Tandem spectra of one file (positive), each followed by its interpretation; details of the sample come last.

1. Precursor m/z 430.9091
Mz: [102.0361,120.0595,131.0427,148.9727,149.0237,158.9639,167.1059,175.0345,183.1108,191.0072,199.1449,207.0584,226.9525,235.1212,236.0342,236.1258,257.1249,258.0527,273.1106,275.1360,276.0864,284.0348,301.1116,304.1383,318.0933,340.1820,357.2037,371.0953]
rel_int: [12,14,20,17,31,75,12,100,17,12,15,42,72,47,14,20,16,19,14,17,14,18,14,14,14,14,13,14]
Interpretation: Reads as inorganic or metal-containing ion. This scan alone may not settle the call. Estimated probability 0.59. Retention time: 93 s.

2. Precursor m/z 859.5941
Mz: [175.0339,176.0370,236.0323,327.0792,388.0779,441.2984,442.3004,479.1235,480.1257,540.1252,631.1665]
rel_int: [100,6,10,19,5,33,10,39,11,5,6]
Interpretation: Ion formula probably C52H84NaO8+. This scan alone may not settle the call. Estimated probability 0.86. Retention time: 94 s.
Structure candidates for C26H42O4 [2M+Na]+, most likely first: 0.21 Diisononyl phthalate, CC(C)CCCCCCOC(=O)c1ccccc1C(=O)OCCCCCCC(C)C; 0.08 bis(2,4-dimethylheptyl) benzene-1,2-dicarboxylate, CCCC(C)CC(C)COC(=O)c1ccccc1C(=O)OCC(C)CC(C)CCC; 0.07 Bis(3,5,5-trimethylhexyl) phthalate, CC(CCOC(=O)c1ccccc1C(=O)OCCC(C)CC(C)(C)C)CC(C)(C)C; 0.04 Dinonyl phthalate, CCCCCCCCCOC(=O)c1ccccc1C(=O)OCCCCCCCCC; 0.03 bis(2,6-dimethylheptyl) benzene-1,2-dicarboxylate, CC(C)CCCC(C)COC(=O)c1ccccc1C(=O)OCC(C)CCCC(C)C; 0.57 not listed
Assigned peaks: 175.0339 C8H8NaO3+

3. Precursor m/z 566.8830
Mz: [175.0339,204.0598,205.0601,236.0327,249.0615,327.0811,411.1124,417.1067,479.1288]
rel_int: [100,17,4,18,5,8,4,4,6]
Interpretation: Reads as salt cluster ion (C8O8F12Na5+). This scan alone may not settle the call. Estimated probability 0.82. Retention time: 95 s.

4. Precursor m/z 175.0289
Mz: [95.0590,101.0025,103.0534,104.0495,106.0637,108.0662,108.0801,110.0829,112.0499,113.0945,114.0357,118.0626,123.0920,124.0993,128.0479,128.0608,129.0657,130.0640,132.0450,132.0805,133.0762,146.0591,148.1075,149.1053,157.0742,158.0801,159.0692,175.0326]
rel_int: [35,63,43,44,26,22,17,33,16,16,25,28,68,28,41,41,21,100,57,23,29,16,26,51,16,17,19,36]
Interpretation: Unknown. Retention time: 97 s.

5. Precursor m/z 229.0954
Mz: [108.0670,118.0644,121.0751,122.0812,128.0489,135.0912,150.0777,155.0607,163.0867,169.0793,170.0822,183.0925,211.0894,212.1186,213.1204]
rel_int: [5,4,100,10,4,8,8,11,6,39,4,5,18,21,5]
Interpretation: Ion formula probably C13H13N2O2+. Estimated probability 0.63. Retention time: 98 s.
Assigned peaks: 183.0925 C12H11N2+ (loss of CH2O2); 163.0867 C9H11N2O+ (loss of C4H2O); 155.0607 C10H7N2+ (loss of C3H6O2); 128.0489 C9H6N+; 121.0751 C7H9N2+; 118.0644 C8H8N+

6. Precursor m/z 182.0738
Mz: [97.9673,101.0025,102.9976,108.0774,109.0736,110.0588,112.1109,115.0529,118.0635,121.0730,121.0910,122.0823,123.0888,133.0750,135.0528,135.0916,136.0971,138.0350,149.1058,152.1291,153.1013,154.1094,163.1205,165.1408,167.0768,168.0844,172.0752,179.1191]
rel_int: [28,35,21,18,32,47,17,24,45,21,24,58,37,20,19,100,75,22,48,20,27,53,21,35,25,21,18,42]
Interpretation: Formula candidates: C8H12N3S+ 0.10. Retention time: 100 s.

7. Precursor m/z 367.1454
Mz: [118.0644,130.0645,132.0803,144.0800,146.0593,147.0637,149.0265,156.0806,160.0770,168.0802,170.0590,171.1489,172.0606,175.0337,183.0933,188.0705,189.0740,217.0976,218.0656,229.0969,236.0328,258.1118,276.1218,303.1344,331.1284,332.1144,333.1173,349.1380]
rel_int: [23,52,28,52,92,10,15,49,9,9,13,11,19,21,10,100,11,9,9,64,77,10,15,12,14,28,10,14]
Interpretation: [M+H]+ of C17H22N2O7; best candidate, uncertain: 1-beta-D-Glucopyranosyl-L-tryptophan, NC(Cc1cn(C2OC(CO)C(O)C(O)C2O)c2ccccc12)C(=O)O. Likely class: Nucleoside and nucleotide analogues. Estimated probability 0.69. Retention time: 105 s.
Structure candidates for C17H22N2O7 [M+H]+, most likely first: 0.69 1-beta-D-Glucopyranosyl-L-tryptophan, NC(Cc1cn(C2OC(CO)C(O)C(O)C2O)c2ccccc12)C(=O)O; 0.09 Tryptophan 2-C-mannoside, NC(Cc1c(C2OC(CO)C(O)C(O)C2O)[nH]c2ccccc12)C(=O)O; 0.22 not listed
Assigned peaks: 349.1380 C17H21N2O6+ (loss of H2O); 332.1144 C17H18NO6+ (loss of H2O + NH3); 331.1284 C17H19N2O5+ (loss of 2 H2O); 303.1344 C16H19N2O4+ (loss of CH2O2 + H2O); 276.1218 C15H18NO4+ (loss of C2H5NO3); 258.1118 C15H16NO3+; 229.0969 C13H13N2O2+; 218.0656 C8H12NO6+; 217.0976 C12H13N2O2+; 188.0705 C11H10NO2+; 175.0337 C5H7N2O5+; 172.0606 C7H10NO4+; 171.1489 C9H19N2O+; 170.0590 C11H8NO+; 168.0802 C12H10N+; 156.0806 C11H10N+; 146.0593 C9H8NO+; 132.0803 C9H10N+; 130.0645 C9H8N+; 118.0644 C8H8N+

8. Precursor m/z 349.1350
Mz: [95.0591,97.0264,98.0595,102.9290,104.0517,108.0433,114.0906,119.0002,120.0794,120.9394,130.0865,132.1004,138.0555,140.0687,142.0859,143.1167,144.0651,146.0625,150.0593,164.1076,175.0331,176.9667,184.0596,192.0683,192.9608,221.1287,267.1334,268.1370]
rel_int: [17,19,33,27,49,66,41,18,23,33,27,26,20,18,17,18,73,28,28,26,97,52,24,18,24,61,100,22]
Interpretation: Ion formula probably C17H21N2O6+. Another ion of the same compound would help confirm this. Estimated probability 0.67. Retention time: 106 s.
Assigned peaks: 267.1334 C13H19N2O4+ (loss of C4H2O2); 221.1287 C12H17N2O2+; 184.0596 C8H10NO4+; 175.0331 C5H7N2O5+; 164.1076 C10H14NO+; 143.1167 C7H15N2O+; 142.0859 C7H12NO2+; 140.0687 C7H10NO2+; 138.0555 C7H8NO2+; 132.1004 C6H14NO2+; 130.0865 C6H12NO2+; 114.0906 C6H12NO+; 108.0433 C6H6NO+; 98.0595 C5H8NO+; 97.0264 C5H5O2+; 95.0591 C5H7N2+

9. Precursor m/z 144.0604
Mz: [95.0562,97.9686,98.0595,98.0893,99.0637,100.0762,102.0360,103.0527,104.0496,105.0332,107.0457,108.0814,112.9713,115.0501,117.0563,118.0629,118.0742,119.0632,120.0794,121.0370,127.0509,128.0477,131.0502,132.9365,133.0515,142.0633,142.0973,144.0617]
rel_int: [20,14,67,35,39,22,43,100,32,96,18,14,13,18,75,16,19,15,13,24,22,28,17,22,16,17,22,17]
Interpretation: No annotation. Retention time: 108 s.

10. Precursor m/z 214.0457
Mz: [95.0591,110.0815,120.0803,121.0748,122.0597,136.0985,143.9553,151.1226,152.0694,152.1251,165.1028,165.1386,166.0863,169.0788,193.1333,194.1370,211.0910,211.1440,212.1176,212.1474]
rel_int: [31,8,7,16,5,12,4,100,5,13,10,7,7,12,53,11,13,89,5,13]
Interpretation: Ion formula probably C10H9NNaO3+. Another ion of the same compound would help confirm this. Much of the strong signal is not assigned to this ion. Retention time: 109 s.

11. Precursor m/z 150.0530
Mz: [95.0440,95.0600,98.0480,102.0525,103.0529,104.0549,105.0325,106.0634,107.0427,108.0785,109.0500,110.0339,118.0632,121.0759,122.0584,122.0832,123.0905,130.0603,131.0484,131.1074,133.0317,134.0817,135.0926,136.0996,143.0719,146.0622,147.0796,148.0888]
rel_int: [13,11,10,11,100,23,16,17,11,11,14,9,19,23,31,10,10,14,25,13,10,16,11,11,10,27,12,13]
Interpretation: Ion formula probably C8H8NO2+. This scan alone may not settle the call. Much of the strong signal is not assigned to this ion. Retention time: 110 s.

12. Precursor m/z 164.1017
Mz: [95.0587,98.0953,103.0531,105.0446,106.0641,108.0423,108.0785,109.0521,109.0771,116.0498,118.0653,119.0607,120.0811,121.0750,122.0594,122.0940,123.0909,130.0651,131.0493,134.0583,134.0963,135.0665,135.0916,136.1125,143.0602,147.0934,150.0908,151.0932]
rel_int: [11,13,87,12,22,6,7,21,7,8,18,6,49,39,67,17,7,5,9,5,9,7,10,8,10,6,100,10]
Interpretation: Small ions: 98.0953 C6H12N+. Retention time: 112 s.

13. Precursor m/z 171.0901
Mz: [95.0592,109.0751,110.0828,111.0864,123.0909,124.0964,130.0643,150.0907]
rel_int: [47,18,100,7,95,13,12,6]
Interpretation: Ion formula probably C11H11N2+. Another ion of the same compound would help confirm this. Retention time: 114 s.

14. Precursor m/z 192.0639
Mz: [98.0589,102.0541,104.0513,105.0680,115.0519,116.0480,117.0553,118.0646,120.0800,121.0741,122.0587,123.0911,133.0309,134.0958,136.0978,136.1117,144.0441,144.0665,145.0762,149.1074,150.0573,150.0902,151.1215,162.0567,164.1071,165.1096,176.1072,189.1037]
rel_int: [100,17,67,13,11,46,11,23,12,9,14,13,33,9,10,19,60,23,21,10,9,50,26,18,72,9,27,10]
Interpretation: Ion formula probably C10H10NO3+. Much of the strong signal is not assigned to this ion. Retention time: 116 s.

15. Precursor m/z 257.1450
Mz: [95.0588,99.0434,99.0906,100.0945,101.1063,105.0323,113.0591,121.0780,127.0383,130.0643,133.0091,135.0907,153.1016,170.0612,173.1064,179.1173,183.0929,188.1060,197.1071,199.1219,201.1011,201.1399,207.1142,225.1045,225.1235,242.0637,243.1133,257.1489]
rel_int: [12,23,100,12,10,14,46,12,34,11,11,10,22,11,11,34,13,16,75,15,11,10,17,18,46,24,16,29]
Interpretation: Small ions: 101.1063 C5H13N2+, 99.0906 C5H11N2+. Retention time: 120 s.

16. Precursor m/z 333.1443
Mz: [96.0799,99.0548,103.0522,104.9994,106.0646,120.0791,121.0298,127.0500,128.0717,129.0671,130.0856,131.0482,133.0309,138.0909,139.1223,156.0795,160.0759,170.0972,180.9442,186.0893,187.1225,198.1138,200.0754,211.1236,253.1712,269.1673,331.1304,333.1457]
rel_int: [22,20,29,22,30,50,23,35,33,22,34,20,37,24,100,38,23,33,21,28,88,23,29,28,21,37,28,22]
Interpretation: Small ions: 128.0717 C6H10NO2+. Retention time: 211 s.

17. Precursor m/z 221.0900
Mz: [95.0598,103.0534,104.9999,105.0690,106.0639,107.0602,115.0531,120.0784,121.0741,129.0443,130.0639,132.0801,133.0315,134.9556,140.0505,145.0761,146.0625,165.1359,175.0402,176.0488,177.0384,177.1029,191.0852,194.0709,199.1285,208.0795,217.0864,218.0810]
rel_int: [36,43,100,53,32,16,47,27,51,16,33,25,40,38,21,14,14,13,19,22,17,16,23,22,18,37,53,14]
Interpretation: Ion formula probably C11H13N2O3+. This scan alone may not settle the call. Estimated probability 0.81. Retention time: 214 s.
Assigned peaks: 177.1029 C10H13N2O+ (loss of CO2); 145.0761 C9H9N2+ (loss of C2H4O3); 140.0505 C10H6N+ (loss of CH7NO3); 132.0801 C9H10N+ (loss of C2H3NO3); 130.0639 C9H8N+ (loss of C2H5NO3); 129.0443 C8H5N2+ (loss of C3H8O3); 121.0741 C7H9N2+; 115.0531 C9H7+; 107.0602 C6H7N2+; 106.0639 C7H8N+; 105.0690 C8H9+; 103.0534 C8H7+; 95.0598 C5H7N2+

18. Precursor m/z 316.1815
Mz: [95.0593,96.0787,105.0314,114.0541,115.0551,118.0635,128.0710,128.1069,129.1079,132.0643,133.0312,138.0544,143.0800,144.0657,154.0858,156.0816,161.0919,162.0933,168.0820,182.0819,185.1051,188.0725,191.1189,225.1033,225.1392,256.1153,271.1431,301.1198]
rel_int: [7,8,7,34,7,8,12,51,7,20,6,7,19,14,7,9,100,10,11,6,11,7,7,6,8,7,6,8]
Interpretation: Ion formula probably C14H26N3O5+. This scan alone may not settle the call. Estimated probability 0.53. Retention time: 225 s.
Assigned peaks: 256.1153 C12H18NO5+ (loss of C2H8N2); 191.1189 C11H15N2O+; 185.1051 C12H13N2+; 182.0819 C9H12NO3+; 161.0919 C6H13N2O3+; 156.0816 C11H10N+; 154.0858 C8H12NO2+; 143.0800 C6H11N2O2+; 138.0544 C7H8NO2+; 132.0643 C5H10NO3+; 128.1069 C7H14NO+; 128.0710 C6H10NO2+; 118.0635 C8H8N+; 114.0541 C5H8NO2+; 96.0787 C6H10N+; 95.0593 C5H7N2+

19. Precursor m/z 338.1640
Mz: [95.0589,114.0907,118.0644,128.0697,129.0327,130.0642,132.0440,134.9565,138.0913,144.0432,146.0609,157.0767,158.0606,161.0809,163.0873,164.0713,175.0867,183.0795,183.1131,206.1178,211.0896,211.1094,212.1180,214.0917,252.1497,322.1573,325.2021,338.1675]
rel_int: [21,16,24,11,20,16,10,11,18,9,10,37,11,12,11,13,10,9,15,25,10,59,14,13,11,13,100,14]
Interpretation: Ion formula probably C14H25N3NaO5+. Another ion of the same compound would help confirm this. Estimated probability 0.57. Retention time: 226 s.
Assigned peaks: 338.1675 C14H25N3NaO5+ precursor; 212.1180 C13H14N3+; 206.1178 C12H16NO2+; 183.0795 C13H11O+; 175.0867 C10H11N2O+; 164.0713 C9H10NO2+; 163.0873 C9H11N2O+; 161.0809 C7H13O4+; 158.0606 C10H8NO+; 157.0767 C10H9N2+; 146.0609 C9H8NO+; 144.0432 C9H6NO+; 138.0913 C8H12NO+; 132.0440 C8H6NO+; 130.0642 C9H8N+; 129.0327 C9H5O+; 128.0697 C6H10NO2+; 118.0644 C8H8N+; 114.0907 C6H12NO+

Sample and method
Organism: Photorhabdus or Xenorhabdus
MS platform: impact
Preparation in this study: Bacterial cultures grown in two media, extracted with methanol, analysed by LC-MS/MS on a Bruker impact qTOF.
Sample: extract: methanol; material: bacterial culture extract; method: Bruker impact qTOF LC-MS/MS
Project: PhotoXeno Thai screen
MassIVE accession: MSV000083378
